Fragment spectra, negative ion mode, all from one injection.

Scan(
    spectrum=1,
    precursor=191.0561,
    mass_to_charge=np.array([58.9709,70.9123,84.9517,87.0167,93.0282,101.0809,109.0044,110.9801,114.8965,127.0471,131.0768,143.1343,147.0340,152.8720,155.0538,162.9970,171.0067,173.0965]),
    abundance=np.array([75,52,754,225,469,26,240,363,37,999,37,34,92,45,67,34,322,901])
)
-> Best ion formula, uncertain: C7H11O6-. Much of the strong signal is not assigned to this ion. The spectrum may be mixed. RT 4148 s. CE 35.

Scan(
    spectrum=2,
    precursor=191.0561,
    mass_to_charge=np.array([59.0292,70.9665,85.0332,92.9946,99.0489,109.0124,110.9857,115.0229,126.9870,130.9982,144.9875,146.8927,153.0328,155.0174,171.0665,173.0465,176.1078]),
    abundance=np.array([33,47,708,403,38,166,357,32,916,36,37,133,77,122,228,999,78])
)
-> Tentatively Quinic acid, O=C(O)C1(O)CC(O)C(O)C(O)C1 (C7H12O6, [M-H]-). Much of the strong signal is not assigned to this ion. RT 4108 s. CE 35.

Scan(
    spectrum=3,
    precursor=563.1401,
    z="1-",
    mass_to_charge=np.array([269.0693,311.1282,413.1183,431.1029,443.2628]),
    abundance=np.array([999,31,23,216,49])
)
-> Composition C26H27O14-; not identified further. This scan alone may not settle the call. RT 4155 s. CE 35.

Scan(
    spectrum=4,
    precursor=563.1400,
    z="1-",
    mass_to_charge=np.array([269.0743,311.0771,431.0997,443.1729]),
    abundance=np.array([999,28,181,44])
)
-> Best ion formula, uncertain: C26H27O14-. This scan alone may not settle the call. Much of the strong signal is not assigned to this ion. RT 4038 s. CE 35.

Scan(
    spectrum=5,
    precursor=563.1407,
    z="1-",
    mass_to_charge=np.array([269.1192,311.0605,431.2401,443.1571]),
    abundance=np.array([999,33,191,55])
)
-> Composition C26H27O14-; not identified further. This scan alone may not settle the call. RT 4114 s. CE 35.
Assigned peaks: 269.1192 C17H17O3-

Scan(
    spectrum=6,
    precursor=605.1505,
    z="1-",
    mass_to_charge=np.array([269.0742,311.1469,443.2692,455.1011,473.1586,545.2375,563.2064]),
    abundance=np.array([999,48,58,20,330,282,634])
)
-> Best ion formula, uncertain: C28H29O15-. This scan alone may not settle the call. Much of the strong signal is not assigned to this ion. RT 4133 s. CE 35.

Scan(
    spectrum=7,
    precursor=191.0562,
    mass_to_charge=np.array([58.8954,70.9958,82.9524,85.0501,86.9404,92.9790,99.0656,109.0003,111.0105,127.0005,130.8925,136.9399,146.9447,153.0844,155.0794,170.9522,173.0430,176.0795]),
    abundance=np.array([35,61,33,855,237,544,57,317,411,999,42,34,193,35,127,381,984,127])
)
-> Best ion formula, uncertain: C7H11O6-. Much of the strong signal is not assigned to this ion. RT 4076 s. CE 35.

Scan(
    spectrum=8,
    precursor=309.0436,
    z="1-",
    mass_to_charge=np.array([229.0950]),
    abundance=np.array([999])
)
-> Composition C14H13O6S-; not identified further. This scan alone may not settle the call. Much of the strong signal is not assigned to this ion. RT 4174 s. CE 35.

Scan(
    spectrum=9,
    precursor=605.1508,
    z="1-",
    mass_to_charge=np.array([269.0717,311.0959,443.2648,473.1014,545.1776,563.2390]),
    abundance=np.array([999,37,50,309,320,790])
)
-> Best ion formula, uncertain: C28H29O15-. This scan alone may not settle the call. Much of the strong signal is not assigned to this ion. RT 4203 s. CE 35.

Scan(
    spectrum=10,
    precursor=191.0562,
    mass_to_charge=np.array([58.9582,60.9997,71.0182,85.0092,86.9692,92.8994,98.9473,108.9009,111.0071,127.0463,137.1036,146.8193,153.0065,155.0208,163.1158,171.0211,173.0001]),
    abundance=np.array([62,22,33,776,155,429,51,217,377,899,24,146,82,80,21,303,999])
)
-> Best ion formula, uncertain: C7H11O6-. This scan alone may not settle the call. Much of the strong signal is not assigned to this ion. The spectrum may be mixed. RT 4183 s. CE 35.

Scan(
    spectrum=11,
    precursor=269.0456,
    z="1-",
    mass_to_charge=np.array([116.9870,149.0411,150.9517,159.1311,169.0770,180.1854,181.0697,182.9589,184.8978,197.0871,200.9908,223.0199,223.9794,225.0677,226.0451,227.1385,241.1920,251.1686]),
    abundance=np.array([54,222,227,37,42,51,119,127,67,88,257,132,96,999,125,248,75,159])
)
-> Best ion formula, uncertain: C15H9O5-. Much of the strong signal is not assigned to this ion. RT 4054 s. CE 35.

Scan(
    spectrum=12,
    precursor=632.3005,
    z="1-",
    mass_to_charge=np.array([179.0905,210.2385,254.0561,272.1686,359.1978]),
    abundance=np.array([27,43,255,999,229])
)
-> Ranked ion formulas (unconfirmed): C32H46N3O8S- (84% of fragment height). RT 4065 s. CE 35.

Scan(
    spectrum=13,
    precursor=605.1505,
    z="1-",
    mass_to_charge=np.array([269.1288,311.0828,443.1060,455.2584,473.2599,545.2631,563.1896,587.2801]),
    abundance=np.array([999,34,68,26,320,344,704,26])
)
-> Best ion formula, uncertain: C28H29O15-. This scan alone may not settle the call. Much of the strong signal is not assigned to this ion. RT 4168 s. CE 35.

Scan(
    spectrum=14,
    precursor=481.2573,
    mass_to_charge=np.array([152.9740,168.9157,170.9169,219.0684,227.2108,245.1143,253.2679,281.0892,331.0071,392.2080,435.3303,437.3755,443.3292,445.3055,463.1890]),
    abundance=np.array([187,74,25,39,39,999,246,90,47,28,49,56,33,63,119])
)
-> Ranked ion formulas (unconfirmed): C23H38N4O5P- (42% of fragment height). The spectrum may be mixed. RT 4115 s. CE 35.

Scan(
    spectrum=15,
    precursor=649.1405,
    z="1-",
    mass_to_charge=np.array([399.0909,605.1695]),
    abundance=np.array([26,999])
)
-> Best ion formula, uncertain: C29H29O17-. This scan alone may not settle the call. Much of the strong signal is not assigned to this ion. RT 4054 s. CE 35.

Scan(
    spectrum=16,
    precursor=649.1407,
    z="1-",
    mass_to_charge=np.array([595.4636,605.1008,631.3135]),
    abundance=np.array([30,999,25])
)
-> Ranked ion formulas (unconfirmed): C40H23F2N2O3S- (57% of fragment height). RT 4203 s. CE 35.

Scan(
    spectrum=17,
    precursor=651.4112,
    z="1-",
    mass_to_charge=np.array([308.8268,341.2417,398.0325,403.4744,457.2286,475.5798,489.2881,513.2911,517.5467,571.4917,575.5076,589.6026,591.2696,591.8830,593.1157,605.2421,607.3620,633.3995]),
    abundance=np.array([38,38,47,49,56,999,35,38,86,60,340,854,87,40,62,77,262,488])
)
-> Best ion formula, uncertain: C36H59O10-. Much of the strong signal is not assigned to this ion. RT 4169 s. CE 35.

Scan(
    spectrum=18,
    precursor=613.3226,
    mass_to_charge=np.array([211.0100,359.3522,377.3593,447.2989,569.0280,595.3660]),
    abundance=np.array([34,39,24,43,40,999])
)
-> Best ion formula, uncertain: C31H49O12-. This scan alone may not settle the call. Much of the strong signal is not assigned to this ion. RT 4177 s. CE 35.

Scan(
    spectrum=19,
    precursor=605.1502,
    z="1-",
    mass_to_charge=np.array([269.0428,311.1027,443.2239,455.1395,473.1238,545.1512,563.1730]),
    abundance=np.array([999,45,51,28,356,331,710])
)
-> Composition C28H29O15-; not identified further. This scan alone may not settle the call. Much of the strong signal is not assigned to this ion. RT 4060 s. CE 35.

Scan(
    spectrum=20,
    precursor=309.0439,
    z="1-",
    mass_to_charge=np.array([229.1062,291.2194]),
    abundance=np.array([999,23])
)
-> Composition C14H13O6S-; not identified further. This scan alone may not settle the call. Much of the strong signal is not assigned to this ion. RT 4184 s. CE 35.

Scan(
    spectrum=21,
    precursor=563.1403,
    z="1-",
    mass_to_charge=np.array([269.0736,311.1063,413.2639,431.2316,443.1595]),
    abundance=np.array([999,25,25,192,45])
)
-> Composition C26H27O14-; not identified further. This scan alone may not settle the call. Much of the strong signal is not assigned to this ion. RT 4189 s. CE 35.

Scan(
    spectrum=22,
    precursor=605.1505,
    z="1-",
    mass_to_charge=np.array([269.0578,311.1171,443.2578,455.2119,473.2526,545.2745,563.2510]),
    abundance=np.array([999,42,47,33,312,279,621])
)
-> Best ion formula, uncertain: C28H29O15-. This scan alone may not settle the call. Much of the strong signal is not assigned to this ion. RT 4097 s. CE 35.

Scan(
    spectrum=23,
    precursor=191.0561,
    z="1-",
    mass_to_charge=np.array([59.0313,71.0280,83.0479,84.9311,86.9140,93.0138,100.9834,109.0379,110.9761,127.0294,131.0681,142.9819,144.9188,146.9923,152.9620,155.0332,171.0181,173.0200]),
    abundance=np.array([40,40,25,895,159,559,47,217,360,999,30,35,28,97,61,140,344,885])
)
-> Best ion formula, uncertain: C7H11O6-. Much of the strong signal is not assigned to this ion. The spectrum may be mixed. RT 4035 s. CE 35.

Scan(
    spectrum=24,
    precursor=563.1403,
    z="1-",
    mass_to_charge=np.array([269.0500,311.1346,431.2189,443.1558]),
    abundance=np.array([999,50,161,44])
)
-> Composition C26H27O14-; not identified further. This scan alone may not settle the call. RT 4077 s. CE 35.

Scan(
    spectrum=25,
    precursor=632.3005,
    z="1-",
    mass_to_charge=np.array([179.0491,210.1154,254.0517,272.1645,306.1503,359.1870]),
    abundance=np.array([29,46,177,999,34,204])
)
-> Unknown. RT 4205 s. CE 35.

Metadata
Listed for the study as a whole: Petroselinum crispum, blank sample
Acquired on: LTQ-FT (Thermo Fisher Scientific)
This injection: treatment: greenhouse grown; tissue: shoot; organism: Petroselinum crispum; cultivar: Paramount
Dataset: LC-MS analysis of parsley
Repository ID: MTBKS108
